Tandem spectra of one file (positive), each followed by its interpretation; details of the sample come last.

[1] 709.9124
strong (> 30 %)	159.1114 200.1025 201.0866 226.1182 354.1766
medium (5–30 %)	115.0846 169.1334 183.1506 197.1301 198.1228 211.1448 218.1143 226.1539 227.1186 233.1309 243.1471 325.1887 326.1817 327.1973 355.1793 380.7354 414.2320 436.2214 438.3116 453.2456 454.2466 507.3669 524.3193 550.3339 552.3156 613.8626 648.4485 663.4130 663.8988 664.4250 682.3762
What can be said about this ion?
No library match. No formula scored well. Low-mass fragments fit 169.1334 C9H17N2O+. Observed at 3.7 min.

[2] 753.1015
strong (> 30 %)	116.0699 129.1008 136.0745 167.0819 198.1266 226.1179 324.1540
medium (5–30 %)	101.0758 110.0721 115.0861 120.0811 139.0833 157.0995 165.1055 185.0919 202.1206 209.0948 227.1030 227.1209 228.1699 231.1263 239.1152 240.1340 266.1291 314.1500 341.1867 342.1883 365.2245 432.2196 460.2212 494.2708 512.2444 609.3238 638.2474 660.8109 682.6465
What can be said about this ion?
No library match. No formula scored well. Low-mass fragments fit 120.0811 C8H10N+, 116.0699 C5H10NO2+, 115.0861 C5H11N2O+. Possible markers: 120.0811 (phenylalanine immonium). Observed at 3.0 min.

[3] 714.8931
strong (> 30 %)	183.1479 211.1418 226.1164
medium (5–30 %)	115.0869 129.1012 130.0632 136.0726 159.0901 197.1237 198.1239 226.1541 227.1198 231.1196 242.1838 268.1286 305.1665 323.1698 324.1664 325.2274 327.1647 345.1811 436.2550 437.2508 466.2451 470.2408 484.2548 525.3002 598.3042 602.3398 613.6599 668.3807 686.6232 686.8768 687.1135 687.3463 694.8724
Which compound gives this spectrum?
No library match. No formula scored well. Low-mass fragments fit 115.0869 C5H11N2O+. Observed at 4.4 min.

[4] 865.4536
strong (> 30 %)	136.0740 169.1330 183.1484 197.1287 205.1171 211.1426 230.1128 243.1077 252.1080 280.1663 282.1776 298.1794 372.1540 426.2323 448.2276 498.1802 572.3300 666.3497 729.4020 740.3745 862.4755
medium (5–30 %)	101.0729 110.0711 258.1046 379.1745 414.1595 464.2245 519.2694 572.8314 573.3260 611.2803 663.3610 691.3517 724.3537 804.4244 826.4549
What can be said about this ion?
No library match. No formula scored well. Low-mass fragments fit 169.1330 C9H17N2O+, 110.0711 C5H8N3+. Possible markers: 110.0711 (histidine immonium). Observed at 4.1 min.

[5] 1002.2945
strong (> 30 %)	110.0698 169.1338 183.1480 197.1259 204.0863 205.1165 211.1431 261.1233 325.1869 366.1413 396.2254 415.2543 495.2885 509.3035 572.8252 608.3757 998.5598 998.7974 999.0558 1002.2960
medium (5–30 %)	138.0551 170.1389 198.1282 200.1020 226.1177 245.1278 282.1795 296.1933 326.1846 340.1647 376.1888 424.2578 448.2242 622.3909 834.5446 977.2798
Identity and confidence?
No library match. No formula scored well. Low-mass fragments fit 169.1338 C9H17N2O+, 138.0551 C7H8NO2+. Observed at 4.5 min.

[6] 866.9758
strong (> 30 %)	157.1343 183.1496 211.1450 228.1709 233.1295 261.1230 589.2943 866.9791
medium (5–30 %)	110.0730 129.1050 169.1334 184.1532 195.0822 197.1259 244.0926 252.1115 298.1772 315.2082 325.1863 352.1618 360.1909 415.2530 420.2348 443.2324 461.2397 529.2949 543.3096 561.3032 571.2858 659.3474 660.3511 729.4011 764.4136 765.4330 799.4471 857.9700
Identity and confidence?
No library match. No formula scored well. Low-mass fragments fit 169.1334 C9H17N2O+. Observed at 3.7 min.

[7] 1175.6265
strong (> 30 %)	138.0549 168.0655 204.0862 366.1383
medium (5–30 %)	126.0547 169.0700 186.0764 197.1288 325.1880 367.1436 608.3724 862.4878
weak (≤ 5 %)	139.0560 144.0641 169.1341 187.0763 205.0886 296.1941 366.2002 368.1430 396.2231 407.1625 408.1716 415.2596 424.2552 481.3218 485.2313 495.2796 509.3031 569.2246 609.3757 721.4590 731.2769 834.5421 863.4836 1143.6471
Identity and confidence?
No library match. No formula scored well. Low-mass fragments fit 168.0655 C8H10NO3+, 138.0549 C7H8NO2+, 126.0547 C6H8NO2+. Observed at 4.3 min.

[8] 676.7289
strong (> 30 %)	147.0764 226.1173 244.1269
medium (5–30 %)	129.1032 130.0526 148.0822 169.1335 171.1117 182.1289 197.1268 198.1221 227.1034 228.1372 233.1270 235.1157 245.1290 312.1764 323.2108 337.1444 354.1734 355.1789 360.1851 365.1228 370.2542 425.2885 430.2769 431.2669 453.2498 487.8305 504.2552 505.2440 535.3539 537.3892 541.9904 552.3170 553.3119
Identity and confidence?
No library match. No formula scored well. Low-mass fragments fit 169.1335 C9H17N2O+, 147.0764 C5H11N2O3+. Observed at 3.8 min.

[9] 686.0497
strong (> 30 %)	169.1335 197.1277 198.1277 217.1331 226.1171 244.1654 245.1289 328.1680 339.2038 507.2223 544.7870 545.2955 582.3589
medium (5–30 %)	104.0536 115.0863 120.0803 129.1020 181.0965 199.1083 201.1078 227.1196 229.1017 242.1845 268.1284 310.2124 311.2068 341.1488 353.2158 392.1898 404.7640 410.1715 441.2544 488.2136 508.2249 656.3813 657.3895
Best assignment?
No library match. No formula scored well. Low-mass fragments fit 169.1335 C9H17N2O+, 129.1020 C6H13N2O+, 120.0803 C8H10N+, 115.0863 C5H11N2O+. Possible markers: 120.0803 (phenylalanine immonium). Observed at 4.1 min.

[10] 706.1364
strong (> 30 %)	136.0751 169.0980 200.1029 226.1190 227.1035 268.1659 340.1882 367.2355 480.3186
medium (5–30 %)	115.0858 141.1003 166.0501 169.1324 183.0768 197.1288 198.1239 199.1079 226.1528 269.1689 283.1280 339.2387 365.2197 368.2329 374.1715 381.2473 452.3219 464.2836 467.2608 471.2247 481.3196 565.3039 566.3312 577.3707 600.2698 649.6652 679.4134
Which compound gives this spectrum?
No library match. No formula scored well. Low-mass fragments fit 136.0751 C8H10NO+, 115.0858 C5H11N2O+. Possible markers: 136.0751 (tyrosine immonium). Observed at 3.9 min.

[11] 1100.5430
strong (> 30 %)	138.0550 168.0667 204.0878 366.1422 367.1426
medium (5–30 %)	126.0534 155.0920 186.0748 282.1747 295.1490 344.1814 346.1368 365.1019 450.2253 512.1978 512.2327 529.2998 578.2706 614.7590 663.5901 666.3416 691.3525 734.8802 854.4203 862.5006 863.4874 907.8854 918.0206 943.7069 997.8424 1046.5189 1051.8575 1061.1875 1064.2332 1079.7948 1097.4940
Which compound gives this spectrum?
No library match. No formula scored well. Low-mass fragments fit 155.0920 C6H11N4O+, 138.0550 C7H8NO2+. Observed at 3.4 min.

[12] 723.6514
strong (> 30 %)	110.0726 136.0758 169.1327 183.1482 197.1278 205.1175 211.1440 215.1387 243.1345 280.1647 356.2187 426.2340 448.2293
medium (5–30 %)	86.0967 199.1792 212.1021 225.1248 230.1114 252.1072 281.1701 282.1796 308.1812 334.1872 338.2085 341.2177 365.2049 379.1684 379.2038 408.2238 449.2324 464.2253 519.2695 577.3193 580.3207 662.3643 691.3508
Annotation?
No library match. No formula scored well. Low-mass fragments fit 136.0758 C8H10NO+, 86.0967 C5H12N+. Possible markers: 136.0758 (tyrosine immonium), 86.0967 (leucine or isoleucine immonium). Observed at 4.0 min.

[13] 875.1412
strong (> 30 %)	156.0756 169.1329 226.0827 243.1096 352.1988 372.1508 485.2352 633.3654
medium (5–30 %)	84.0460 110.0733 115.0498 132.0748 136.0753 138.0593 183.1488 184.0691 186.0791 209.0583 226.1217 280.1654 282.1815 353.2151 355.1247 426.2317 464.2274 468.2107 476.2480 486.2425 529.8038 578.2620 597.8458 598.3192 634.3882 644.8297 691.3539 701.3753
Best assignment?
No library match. No formula scored well. Low-mass fragments fit 169.1329 C9H17N2O+, 136.0753 C8H10NO+, 115.0498 C4H7N2O2+. Possible markers: 136.0753 (tyrosine immonium). Observed at 3.8 min.

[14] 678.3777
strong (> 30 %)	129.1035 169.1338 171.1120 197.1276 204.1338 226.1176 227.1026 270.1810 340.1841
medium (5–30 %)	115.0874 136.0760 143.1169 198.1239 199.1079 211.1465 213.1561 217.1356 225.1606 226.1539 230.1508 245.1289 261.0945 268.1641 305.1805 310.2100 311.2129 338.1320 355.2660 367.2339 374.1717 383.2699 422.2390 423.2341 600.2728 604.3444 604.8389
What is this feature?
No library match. No formula scored well. Low-mass fragments fit 169.1338 C9H17N2O+, 136.0760 C8H10NO+. Observed at 3.7 min.

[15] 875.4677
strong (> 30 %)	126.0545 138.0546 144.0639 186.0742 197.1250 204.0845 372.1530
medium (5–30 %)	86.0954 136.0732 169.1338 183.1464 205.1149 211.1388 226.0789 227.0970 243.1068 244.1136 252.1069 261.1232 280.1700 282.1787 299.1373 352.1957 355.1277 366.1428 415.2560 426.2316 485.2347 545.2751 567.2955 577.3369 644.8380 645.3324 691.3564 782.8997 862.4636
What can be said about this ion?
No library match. No formula scored well. Low-mass fragments fit 169.1338 C9H17N2O+, 138.0546 C7H8NO2+, 126.0545 C6H8NO2+. Observed at 3.8 min.

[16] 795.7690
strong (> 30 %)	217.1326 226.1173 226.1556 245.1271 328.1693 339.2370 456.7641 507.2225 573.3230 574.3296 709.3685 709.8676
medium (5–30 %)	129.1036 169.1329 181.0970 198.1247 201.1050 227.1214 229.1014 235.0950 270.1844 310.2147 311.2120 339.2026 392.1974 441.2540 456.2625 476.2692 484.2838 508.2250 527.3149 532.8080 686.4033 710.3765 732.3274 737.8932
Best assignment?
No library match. No formula scored well. Low-mass fragments fit 169.1329 C9H17N2O+. Observed at 4.3 min.

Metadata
Species: Homo sapiens
Instrument: maXis
Method: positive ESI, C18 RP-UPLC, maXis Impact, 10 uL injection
Clinical group: healthy
Material: breast milk
Extract: methanol-water (4:1)
Repository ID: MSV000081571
